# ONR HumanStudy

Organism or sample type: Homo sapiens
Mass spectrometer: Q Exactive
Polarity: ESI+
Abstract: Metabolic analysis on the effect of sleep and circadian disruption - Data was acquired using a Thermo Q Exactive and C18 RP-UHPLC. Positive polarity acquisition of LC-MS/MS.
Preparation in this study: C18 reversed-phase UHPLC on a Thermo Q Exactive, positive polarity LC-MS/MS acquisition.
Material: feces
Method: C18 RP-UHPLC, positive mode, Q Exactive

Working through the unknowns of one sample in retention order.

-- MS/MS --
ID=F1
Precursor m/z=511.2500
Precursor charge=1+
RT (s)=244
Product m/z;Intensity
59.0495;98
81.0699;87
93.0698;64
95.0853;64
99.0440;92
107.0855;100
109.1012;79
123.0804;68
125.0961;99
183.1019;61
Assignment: C24H40NaO10+; most likely C24H40O10 as [M+Na]+. No structure assigned.
Peak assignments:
- m/z 59.0495 C3H7O+
- m/z 81.0699 C6H9+
- m/z 93.0698 C7H9+
- m/z 95.0853 C7H11+
- m/z 99.0440 C5H7O2+
- m/z 107.0855 C8H11+
- m/z 109.1012 C8H13+
- m/z 183.1019 C10H15O3+

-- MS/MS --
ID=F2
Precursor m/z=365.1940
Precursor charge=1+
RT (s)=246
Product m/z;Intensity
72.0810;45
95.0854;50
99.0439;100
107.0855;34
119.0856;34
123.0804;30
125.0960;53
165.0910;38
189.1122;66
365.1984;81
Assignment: Small ions: 119.0856 C9H11+, 107.0855 C8H11+, 95.0854 C7H11+, 72.0810 C4H10N+.

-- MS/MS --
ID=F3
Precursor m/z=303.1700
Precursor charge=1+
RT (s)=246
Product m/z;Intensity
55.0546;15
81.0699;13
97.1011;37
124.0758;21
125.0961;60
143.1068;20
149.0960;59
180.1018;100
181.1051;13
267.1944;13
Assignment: Ranked ion formulas (unconfirmed): C17H23N2O3+ (score 0.47, explains 85%). Neutral losses: HCl to 267.1944. Small ions: 97.1011 C7H13+, 81.0699 C6H9+, 55.0546 C4H7+.

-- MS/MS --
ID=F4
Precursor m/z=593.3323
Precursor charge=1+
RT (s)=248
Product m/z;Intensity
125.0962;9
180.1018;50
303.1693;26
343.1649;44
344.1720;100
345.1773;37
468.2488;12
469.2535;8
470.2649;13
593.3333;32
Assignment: Ion formula probably C33H45N4O6+.
Ranked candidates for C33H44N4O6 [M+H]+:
- CCC1=C(C)C(Cc2[nH]c(C=C3N=C(CC4NC(=O)C(C)C4CC)C(C)=C3CCC(=O)O)c(CCC(=O)O)c2C)NC1=O (in silico) 0.16
- not listed 0.84
Peak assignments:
- m/z 180.1018 C10H14NO2+
- m/z 303.1693 C17H23N2O3+
- m/z 343.1649 C19H23N2O4+
- m/z 344.1720 C19H24N2O4+•
- m/z 468.2488 C26H34N3O5+
- m/z 470.2649 C26H36N3O5+
- m/z 593.3333 C33H45N4O6+ (precursor)

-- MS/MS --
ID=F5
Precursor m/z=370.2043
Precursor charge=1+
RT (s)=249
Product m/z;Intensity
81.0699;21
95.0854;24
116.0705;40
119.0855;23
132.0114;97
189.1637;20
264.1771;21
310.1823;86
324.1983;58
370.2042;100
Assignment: C19H32NO4S+; most likely C19H31NO4S as [M+H]+. No structure assigned.
Peak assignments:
- m/z 81.0699 C6H9+
- m/z 95.0854 C7H11+
- m/z 116.0705 C5H10NO2+
- m/z 119.0855 C9H11+
- m/z 132.0114 C4H6NO2S+
- m/z 189.1637 C14H21+
- m/z 264.1771 C16H26NS+
- m/z 310.1823 C17H28NO2S+ (loss of C2H4O2)
- m/z 324.1983 C18H30NO2S+ (loss of CH2O2)
- m/z 370.2042 C19H32NO4S+ (precursor)

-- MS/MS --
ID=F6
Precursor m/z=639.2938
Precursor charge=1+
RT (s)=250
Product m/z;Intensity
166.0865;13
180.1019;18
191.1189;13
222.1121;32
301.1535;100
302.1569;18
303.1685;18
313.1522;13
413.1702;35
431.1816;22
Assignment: No annotation.

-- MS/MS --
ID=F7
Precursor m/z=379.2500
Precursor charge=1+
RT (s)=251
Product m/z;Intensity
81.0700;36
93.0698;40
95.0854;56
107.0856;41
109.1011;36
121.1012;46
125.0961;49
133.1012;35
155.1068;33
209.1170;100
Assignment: C22H35O5+; most likely C22H34O5 as [M+H]+. No structure assigned.
Peak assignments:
- m/z 81.0700 C6H9+
- m/z 93.0698 C7H9+
- m/z 95.0854 C7H11+
- m/z 107.0856 C8H11+
- m/z 109.1011 C8H13+
- m/z 121.1012 C9H13+
- m/z 133.1012 C10H13+
- m/z 155.1068 C9H15O2+
- m/z 209.1170 C12H17O3+

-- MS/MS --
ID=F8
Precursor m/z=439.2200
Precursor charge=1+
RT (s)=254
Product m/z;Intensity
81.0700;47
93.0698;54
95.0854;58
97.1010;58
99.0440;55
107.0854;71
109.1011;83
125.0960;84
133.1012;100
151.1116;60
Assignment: Small ions: 133.1012 C10H13+, 109.1011 C8H13+, 107.0854 C8H11+, 97.1010 C7H13+, 95.0854 C7H11+, 93.0698 C7H9+, 81.0700 C6H9+.

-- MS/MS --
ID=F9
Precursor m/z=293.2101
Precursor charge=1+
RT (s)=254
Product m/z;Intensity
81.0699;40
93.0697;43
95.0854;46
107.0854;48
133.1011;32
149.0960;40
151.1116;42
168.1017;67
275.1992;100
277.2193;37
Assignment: Neutral losses: H2O to 275.1992. Small ions: 133.1011 C10H13+, 107.0854 C8H11+, 95.0854 C7H11+, 93.0697 C7H9+, 81.0699 C6H9+.

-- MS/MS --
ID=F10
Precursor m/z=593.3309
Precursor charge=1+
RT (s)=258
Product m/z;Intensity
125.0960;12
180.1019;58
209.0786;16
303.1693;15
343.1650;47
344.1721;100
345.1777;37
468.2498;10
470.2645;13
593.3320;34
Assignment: Tentatively Urobilinogen, CCC1=C(C)C(Cc2[nH]c(Cc3[nH]c(CC4NC(=O)C(C)=C4CC)c(C)c3CCC(=O)O)c(CCC(=O)O)c2C)NC1=O (C33H44N4O6, [M+H]+).
Ranked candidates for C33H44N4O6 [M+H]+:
- Urobilinogen, CCC1=C(C)C(Cc2[nH]c(Cc3[nH]c(CC4NC(=O)C(C)=C4CC)c(C)c3CCC(=O)O)c(CCC(=O)O)c2C)NC1=O 0.55
- CCC=C(C)C(Cc1[nH]c(C=C2N=C(CC3NC(=O)C(C)=C3CC)C(C)=C2CCC(=O)O)c(CCC(=O)O)c1C)NC=O 0.05
- not listed 0.40
Peak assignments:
- m/z 180.1019 C10H14NO2+
- m/z 209.0786 C9H11N3O3+•
- m/z 303.1693 C17H23N2O3+
- m/z 343.1650 C19H23N2O4+
- m/z 344.1721 C19H24N2O4+•
- m/z 468.2498 C26H34N3O5+
- m/z 470.2645 C26H36N3O5+
- m/z 593.3320 C33H45N4O6+ (precursor)

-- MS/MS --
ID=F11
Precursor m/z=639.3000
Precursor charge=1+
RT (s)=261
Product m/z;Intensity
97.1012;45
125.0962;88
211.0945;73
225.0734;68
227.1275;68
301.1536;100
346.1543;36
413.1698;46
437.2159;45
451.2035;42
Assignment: Ion formula probably C30H48NaO13+. This ion alone may not settle the call.
Peak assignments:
- m/z 97.1012 C7H13+
- m/z 211.0945 C9H16NaO4+
- m/z 225.0734 C9H14NaO5+
- m/z 227.1275 C12H19O4+

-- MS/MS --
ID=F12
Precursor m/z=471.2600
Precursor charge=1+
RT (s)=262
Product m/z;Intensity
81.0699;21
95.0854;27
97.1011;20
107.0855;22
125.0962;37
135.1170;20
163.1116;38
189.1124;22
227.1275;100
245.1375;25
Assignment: C24H39O9+; most likely C24H38O9 as [M+H]+. No structure assigned.
Peak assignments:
- m/z 81.0699 C6H9+
- m/z 95.0854 C7H11+
- m/z 97.1011 C7H13+
- m/z 107.0855 C8H11+
- m/z 135.1170 C10H15+
- m/z 163.1116 C11H15O+
- m/z 189.1124 C9H17O4+
- m/z 227.1275 C12H19O4+
- m/z 245.1375 C12H21O5+

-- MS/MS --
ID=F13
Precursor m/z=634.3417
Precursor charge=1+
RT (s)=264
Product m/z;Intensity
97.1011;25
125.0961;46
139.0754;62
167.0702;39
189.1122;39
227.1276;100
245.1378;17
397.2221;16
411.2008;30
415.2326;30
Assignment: Ion formula probably C30H52NO13+.
Peak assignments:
- m/z 97.1011 C7H13+
- m/z 139.0754 C8H11O2+
- m/z 167.0702 C9H11O3+
- m/z 189.1122 C9H17O4+
- m/z 227.1276 C12H19O4+
- m/z 245.1378 C12H21O5+
- m/z 397.2221 C21H33O7+
- m/z 411.2008 C21H31O8+
- m/z 415.2326 C21H35O8+

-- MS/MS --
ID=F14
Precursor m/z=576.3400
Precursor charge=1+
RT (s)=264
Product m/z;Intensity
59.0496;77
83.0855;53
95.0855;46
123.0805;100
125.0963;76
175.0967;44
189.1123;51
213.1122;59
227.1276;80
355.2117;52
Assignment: Ion formula probably C28H50NO11+.
Peak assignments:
- m/z 59.0496 C3H7O+
- m/z 83.0855 C6H11+
- m/z 95.0855 C7H11+
- m/z 175.0967 C8H15O4+
- m/z 189.1123 C9H17O4+
- m/z 213.1122 C11H17O4+
- m/z 227.1276 C12H19O4+
- m/z 355.2117 C19H31O6+

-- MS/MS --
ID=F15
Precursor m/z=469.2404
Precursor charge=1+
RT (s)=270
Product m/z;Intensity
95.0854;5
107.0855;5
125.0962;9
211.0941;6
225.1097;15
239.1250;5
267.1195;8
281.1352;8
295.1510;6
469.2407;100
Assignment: Ion formula probably C22H38NaO9+.
Peak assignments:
- m/z 95.0854 C7H11+
- m/z 107.0855 C8H11+
- m/z 211.0941 C9H16NaO4+
- m/z 225.1097 C10H18NaO4+
- m/z 239.1250 C11H20NaO4+
- m/z 267.1195 C12H20NaO5+
- m/z 281.1352 C13H22NaO5+
- m/z 295.1510 C14H24NaO5+
- m/z 469.2407 C22H38NaO9+ (precursor)
